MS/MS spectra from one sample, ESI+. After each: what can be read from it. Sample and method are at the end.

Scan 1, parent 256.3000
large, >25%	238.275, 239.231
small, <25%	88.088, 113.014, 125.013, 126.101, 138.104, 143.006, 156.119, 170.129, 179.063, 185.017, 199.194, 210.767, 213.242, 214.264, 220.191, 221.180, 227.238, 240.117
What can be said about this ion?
Best ion formula, uncertain: C17H38N+. Much of the strong signal is not assigned to this ion. It comes off at 31.7 min.

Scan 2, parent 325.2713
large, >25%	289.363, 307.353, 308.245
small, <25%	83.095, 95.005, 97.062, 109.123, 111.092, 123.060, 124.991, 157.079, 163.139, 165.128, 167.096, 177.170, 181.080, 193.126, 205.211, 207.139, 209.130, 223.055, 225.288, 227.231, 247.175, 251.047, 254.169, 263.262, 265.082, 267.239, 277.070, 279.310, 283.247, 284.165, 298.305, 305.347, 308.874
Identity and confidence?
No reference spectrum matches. Formula: undetermined. Losses from the precursor: NH3 to 308.245. Small ions: 111.092 C6H11N2+. It comes off at 26.3 min.

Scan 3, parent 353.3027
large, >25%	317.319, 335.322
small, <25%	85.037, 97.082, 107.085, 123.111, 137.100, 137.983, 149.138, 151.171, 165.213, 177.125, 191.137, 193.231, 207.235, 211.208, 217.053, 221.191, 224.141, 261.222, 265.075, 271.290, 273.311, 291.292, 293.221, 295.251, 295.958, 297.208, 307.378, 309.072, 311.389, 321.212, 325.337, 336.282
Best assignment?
Best ion formula, uncertain: C22H41O3+. A better scan would help confirm this. It comes off at 32.9 min.

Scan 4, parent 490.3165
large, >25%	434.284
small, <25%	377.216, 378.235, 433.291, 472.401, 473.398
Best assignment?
Best ion formula, uncertain: C29H46O4P+. The selected precursor is its M+1 isotope peak. It comes off at 32.2 min.

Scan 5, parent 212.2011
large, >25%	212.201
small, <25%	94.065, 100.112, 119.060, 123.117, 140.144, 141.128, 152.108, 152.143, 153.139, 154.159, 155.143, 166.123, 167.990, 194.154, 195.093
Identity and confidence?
Main product ions: 141.128 C9H17O+, 100.112 C6H14N+. Likely formula C13H25NO ([M+H]+, ion C13H26NO+). It comes off at 37.8 min.

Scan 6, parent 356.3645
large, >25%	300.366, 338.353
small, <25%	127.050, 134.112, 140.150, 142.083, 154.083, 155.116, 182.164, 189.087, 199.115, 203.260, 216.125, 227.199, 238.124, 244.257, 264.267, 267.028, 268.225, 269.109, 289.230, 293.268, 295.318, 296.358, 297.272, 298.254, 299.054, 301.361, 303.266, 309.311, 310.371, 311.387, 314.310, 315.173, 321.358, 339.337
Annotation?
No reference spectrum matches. Formula candidates: C21H46N3O+, score 0.30. Losses from the precursor: NH3 to 339.337, H2O to 338.353. It comes off at 32.7 min.

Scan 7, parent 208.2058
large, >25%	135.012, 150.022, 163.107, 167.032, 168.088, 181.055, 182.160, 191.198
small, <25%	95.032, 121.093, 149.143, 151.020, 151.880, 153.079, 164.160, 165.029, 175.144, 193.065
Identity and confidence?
Best ion formula, uncertain: C14H26N+. Much of the strong signal is not assigned to this ion. It comes off at 26.7 min.

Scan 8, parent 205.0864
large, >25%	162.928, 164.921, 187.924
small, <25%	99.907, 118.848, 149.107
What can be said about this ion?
Reads as inorganic or metal-containing ion. It comes off at 40.0 min.

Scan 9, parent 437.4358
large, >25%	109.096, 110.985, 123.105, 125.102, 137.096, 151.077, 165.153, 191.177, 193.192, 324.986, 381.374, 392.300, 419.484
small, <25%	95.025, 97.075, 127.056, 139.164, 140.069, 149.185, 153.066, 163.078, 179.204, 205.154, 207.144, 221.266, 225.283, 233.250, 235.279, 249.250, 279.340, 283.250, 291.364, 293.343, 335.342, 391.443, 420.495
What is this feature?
Composition C29H57O2+; not identified further. A better scan would help confirm this. Much of the strong signal is not assigned to this ion. It comes off at 40.7 min.

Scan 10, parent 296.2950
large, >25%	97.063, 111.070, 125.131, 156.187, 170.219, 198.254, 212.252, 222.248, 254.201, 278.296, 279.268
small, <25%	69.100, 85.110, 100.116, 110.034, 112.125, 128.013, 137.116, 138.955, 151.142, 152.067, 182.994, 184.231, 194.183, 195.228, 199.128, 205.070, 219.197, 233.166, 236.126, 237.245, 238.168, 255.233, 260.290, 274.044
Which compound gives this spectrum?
Best ion formula, uncertain: C19H38NO+. A better scan would help confirm this. Much of the strong signal is not assigned to this ion. It comes off at 30.8 min.

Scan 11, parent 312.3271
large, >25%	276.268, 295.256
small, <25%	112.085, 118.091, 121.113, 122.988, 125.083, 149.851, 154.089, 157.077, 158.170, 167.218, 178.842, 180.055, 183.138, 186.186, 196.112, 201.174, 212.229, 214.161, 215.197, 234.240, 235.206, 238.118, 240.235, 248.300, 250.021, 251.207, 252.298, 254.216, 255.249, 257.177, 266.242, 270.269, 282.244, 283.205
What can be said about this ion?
Best ion formula, uncertain: C20H42NO+. A better scan would help confirm this. It comes off at 34.0 min.

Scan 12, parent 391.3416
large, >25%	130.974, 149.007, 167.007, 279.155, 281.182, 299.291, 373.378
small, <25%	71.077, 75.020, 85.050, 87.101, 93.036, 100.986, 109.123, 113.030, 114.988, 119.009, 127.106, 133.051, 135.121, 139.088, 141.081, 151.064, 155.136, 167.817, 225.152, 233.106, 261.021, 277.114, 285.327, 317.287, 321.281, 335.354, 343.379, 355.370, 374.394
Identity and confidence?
Composition C22H47O5+; not identified further. A better scan would help confirm this. Much of the strong signal is not assigned to this ion. It comes off at 27.2 min.

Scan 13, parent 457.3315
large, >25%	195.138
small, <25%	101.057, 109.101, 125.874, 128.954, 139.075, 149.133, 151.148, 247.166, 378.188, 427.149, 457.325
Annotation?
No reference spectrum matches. Formula candidates: C29H45O4+, score 0.60. Top candidate: [M+H]+ of C29H44O4. Assuming C29H45O4+: main product ions: 195.138 C12H19O2+, 151.148 C11H19+, 139.075 C8H11O2+, 109.101 C8H13+. It comes off at 30.1 min.

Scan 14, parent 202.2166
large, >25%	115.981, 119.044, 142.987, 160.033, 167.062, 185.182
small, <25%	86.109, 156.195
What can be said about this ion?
Best ion formula, uncertain: C12H28NO+. Much of the strong signal is not assigned to this ion. It comes off at 32.1 min.

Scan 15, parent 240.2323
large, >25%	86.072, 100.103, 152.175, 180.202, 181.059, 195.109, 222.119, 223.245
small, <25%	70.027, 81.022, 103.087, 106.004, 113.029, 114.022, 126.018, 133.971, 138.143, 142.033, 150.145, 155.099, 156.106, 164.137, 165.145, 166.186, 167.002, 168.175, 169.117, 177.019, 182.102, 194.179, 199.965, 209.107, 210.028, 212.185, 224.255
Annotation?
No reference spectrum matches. Formula: undetermined. Small ions: 168.175 C11H22N+. It comes off at 36.8 min.

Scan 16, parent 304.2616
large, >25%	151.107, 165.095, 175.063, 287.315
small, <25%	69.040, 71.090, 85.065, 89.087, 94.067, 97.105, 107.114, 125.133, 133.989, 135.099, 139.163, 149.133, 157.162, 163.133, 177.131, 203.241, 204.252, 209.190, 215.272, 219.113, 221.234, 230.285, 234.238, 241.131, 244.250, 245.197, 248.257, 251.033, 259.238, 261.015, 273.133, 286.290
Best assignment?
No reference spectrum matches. Formula: undetermined. Small ions: 85.065 C5H9O+. It comes off at 26.3 min.

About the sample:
Sample origin: Homo sapiens
Mass spectrometer: LTQ Orbitrap Velos
Preparation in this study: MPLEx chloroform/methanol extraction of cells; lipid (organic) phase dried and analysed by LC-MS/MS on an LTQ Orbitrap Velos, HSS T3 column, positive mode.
Treatment: icMERS-CoV infection
Material: primary lung fibroblasts
Method: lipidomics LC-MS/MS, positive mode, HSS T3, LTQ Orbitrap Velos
Time: 48 h
Dataset: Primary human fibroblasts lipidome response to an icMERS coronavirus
